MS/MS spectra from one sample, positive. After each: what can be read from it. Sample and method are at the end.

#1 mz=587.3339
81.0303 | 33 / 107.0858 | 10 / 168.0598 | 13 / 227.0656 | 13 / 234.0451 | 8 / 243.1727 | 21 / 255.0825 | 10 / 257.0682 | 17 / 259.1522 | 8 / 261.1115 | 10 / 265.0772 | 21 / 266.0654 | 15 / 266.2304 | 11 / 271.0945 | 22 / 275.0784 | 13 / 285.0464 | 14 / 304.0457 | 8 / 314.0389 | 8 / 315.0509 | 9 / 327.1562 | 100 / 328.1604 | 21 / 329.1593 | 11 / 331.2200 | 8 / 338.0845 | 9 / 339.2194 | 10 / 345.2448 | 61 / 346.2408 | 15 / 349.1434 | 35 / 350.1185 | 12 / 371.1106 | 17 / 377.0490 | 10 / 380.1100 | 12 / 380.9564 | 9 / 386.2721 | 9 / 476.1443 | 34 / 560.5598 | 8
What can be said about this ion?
Tentative composition C35H48NaO6+. A better scan would help confirm this. It comes off at 280 s.

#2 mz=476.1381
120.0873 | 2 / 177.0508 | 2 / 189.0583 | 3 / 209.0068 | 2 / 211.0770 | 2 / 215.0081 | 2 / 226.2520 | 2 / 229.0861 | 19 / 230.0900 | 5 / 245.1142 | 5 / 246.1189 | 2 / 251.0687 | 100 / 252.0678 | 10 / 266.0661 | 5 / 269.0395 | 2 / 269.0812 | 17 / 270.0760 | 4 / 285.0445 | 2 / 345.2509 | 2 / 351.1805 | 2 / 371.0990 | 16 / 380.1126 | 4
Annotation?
No annotation. It comes off at 279 s.

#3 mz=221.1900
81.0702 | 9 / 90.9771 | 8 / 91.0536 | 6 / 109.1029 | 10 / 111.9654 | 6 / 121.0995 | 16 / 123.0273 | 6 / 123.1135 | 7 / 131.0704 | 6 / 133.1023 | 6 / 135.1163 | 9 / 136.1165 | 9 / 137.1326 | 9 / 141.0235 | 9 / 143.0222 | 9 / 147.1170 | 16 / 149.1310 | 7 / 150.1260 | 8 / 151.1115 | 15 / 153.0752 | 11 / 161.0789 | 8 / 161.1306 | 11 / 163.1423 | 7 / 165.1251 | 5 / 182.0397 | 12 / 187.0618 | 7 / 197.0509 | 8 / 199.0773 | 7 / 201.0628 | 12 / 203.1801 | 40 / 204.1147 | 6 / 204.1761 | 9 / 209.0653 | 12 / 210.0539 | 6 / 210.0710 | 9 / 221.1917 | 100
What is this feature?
Losses from the precursor: H2O to 203.1801. Fragments with one fitting formula: 147.1170 C11H15+, 137.1326 C10H17+, 135.1163 C10H15+, 91.0536 C7H7+, 81.0702 C6H9+. Commonly read as 91.0536 (benzyl or tropylium), though other structures fit. It comes off at 277 s.

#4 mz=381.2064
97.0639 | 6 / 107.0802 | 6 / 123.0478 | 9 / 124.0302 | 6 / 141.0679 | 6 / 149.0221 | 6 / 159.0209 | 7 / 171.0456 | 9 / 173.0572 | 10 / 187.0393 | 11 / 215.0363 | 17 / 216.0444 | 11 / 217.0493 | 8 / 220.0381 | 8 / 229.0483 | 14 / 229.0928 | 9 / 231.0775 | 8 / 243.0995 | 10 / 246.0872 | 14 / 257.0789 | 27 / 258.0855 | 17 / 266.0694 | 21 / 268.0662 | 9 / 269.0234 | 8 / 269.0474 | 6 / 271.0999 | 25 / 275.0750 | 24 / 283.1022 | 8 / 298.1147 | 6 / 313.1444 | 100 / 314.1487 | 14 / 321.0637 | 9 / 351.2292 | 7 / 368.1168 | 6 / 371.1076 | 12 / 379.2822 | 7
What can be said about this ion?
Tentative composition C24H29O4+. It comes off at 270 s.

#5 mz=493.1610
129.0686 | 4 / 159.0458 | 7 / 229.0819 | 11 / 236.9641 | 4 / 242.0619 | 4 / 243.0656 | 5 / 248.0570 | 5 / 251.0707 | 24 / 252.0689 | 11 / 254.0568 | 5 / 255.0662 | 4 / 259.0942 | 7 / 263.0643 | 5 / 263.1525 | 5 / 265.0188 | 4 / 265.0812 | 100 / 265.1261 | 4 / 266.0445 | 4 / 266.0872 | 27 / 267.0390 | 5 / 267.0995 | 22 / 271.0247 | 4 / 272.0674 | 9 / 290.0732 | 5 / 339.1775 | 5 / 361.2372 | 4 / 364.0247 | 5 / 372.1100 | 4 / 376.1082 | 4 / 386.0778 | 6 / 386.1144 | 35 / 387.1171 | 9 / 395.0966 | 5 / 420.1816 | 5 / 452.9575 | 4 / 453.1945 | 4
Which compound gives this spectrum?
Tentative composition C29H26NaO6+. A better scan would help confirm this. It comes off at 280 s.

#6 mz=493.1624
176.0676 | 6 / 184.0865 | 7 / 189.0107 | 6 / 199.0194 | 5 / 208.9455 | 5 / 211.0842 | 6 / 213.0528 | 5 [C11H10NaO3+] / 245.1221 | 5 / 248.0623 | 5 / 251.0665 | 25 [C14H12NaO3+] / 257.0645 | 5 / 259.0935 | 10 [C13H16NaO4+] / 263.0693 | 12 [C17H11O3+] / 264.0639 | 6 / 265.0835 | 100 [C15H14NaO3+] / 266.0885 | 18 / 266.7629 | 5 / 267.0466 | 5 / 267.0964 | 44 / 268.0823 | 5 / 269.0839 | 5 / 272.0739 | 8 / 273.0577 | 6 / 281.0727 | 5 / 283.0926 | 7 [C15H16NaO4+] / 285.0474 | 9 / 287.0189 | 5 / 290.0805 | 12 / 292.0904 | 7 / 313.1410 | 5 / 327.0477 | 8 / 377.0943 | 6 / 379.1363 | 5 / 386.1080 | 51 / 395.1143 | 8 / 402.8509 | 8
Identity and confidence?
Likely formula C29H26O6 ([M+Na]+, ion C29H26NaO6+). A better scan would help confirm this. It comes off at 282 s.

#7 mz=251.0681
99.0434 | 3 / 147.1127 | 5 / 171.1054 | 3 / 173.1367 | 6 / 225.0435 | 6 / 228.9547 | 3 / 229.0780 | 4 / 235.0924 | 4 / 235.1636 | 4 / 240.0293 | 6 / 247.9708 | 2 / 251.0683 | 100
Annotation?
Tentative composition C14H12NaO3+. Possibly formed in the source. It comes off at 283 s.

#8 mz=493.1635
131.0022 | 6 / 169.0146 | 6 / 209.0259 | 7 / 216.0620 | 5 / 225.0311 | 6 / 227.0116 | 5 / 228.9956 | 8 / 229.0279 | 5 / 240.0335 | 5 / 251.0676 | 28 [C14H12NaO3+] / 259.0985 | 6 / 264.1021 | 7 / 265.0837 | 100 [C15H14NaO3+] / 266.0884 | 24 / 267.0330 | 13 / 267.0995 | 39 [C15H16NaO3+] / 267.7088 | 6 / 272.0655 | 11 [C13H13NaO5+•] / 275.0709 | 13 [C18H11O3+] / 281.0759 | 14 / 290.0854 | 15 / 291.0529 | 7 / 293.0833 | 8 / 306.1036 | 6 / 310.0770 | 6 / 318.1437 | 7 / 331.0765 | 5 / 343.0553 | 6 / 371.0992 | 16 / 377.1120 | 6 / 385.1127 | 5 / 386.1001 | 25 / 390.1740 | 6 / 395.1179 | 14 / 491.0428 | 5 / 491.2385 | 5
What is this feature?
Likely formula C29H26O6 ([M+Na]+, ion C29H26NaO6+). A better scan would help confirm this. It comes off at 281 s.

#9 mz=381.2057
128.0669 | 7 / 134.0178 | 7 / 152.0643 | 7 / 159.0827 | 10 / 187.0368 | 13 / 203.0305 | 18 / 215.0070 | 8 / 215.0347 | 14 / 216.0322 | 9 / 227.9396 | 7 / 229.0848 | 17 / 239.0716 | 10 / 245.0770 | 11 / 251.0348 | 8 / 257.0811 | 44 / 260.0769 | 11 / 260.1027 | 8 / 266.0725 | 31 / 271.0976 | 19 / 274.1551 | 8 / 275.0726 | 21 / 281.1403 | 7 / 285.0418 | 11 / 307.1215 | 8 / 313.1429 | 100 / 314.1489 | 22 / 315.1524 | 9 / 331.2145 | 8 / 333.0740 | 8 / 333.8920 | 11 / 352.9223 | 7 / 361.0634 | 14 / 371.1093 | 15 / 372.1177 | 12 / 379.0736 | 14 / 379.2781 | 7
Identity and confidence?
Tentative composition C24H29O4+. It comes off at 271 s.

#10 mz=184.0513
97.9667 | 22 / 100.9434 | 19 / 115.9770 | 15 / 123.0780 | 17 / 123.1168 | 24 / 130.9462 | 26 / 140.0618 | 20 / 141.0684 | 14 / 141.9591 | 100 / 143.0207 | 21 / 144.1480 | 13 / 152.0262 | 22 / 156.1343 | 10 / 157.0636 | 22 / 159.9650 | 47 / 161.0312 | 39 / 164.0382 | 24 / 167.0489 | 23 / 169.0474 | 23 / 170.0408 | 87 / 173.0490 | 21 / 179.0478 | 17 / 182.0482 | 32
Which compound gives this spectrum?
Losses from the precursor: CO2 to 140.0618. It comes off at 273 s.

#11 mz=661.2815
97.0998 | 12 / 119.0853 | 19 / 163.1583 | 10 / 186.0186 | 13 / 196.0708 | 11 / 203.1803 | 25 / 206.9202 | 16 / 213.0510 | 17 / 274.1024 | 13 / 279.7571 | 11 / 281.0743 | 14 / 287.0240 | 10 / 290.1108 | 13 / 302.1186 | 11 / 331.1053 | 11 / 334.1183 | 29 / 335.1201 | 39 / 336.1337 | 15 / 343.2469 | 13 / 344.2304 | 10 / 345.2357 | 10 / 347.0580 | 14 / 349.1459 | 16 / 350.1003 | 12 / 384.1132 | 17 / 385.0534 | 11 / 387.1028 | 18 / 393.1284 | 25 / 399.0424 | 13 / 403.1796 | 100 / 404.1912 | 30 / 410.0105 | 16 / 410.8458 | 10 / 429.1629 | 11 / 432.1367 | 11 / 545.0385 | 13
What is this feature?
Fragments with one fitting formula: 119.0853 C9H11+. Ranked ion formulas (unconfirmed): C29H45N2O15+, score 0.26. It comes off at 274 s.

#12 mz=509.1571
251.0686 | 57 [C14H12NaO3+] / 252.0732 | 6 / 265.0859 | 3 / 269.0770 | 11 [C14H14NaO4+] / 281.0780 | 100 [C15H14NaO4+] / 282.0800 | 14 / 283.0901 | 2 / 290.0776 | 3 / 299.0898 | 16 / 300.0880 | 2 / 401.1098 | 5
What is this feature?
Likely formula C29H26O7 ([M+Na]+, ion C29H26NaO7+). A better scan would help confirm this. It comes off at 283 s.

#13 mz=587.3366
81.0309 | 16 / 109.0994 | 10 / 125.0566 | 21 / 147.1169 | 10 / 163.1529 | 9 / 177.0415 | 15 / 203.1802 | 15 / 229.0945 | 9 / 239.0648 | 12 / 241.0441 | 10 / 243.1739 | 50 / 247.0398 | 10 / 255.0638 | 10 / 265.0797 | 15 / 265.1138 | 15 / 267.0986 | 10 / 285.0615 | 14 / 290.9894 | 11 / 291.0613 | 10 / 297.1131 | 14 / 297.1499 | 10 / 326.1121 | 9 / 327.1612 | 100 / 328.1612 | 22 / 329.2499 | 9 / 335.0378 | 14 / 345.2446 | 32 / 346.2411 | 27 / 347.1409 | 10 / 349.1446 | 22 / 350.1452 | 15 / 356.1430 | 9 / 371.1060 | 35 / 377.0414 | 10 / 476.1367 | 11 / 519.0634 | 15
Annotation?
Tentative composition C35H48NaO6+. A better scan would help confirm this. It comes off at 277 s.

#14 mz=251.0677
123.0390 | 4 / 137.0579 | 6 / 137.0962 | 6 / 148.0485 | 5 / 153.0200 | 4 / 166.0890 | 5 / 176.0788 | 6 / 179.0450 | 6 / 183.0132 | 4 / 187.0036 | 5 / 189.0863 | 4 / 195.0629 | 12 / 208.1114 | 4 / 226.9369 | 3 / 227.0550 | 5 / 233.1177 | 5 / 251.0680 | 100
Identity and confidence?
Tentative composition C14H12NaO3+. Possibly formed in the source. It comes off at 282 s.

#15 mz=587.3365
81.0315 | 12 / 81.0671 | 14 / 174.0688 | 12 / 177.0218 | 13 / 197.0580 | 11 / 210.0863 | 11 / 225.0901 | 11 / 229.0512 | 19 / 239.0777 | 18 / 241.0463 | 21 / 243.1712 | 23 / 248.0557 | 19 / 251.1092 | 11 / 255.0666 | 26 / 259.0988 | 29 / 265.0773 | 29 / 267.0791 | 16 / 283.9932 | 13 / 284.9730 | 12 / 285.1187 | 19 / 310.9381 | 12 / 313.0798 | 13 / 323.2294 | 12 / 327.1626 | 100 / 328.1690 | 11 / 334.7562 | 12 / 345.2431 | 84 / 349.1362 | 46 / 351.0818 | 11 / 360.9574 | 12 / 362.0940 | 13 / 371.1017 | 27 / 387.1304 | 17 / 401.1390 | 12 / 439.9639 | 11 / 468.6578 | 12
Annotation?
Tentative composition C35H48NaO6+. A better scan would help confirm this. Much of the strong signal is not assigned to this ion. It comes off at 276 s.

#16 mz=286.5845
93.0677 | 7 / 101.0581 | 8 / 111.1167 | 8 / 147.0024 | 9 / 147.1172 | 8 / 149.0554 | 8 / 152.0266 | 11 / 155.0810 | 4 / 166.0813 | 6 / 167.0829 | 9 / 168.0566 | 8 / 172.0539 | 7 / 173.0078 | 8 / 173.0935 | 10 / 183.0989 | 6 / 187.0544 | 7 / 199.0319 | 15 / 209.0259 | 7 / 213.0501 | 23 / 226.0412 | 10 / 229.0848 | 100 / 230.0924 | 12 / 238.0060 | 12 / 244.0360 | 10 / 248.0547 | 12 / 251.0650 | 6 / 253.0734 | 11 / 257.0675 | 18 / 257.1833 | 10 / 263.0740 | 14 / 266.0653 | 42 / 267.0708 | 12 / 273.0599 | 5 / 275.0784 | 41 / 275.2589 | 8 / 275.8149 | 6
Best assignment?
Unassigned. It comes off at 279 s.

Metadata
Acquired on: maXis 4G
Method: maXis 4G LC-MS
Run type: blank
Title: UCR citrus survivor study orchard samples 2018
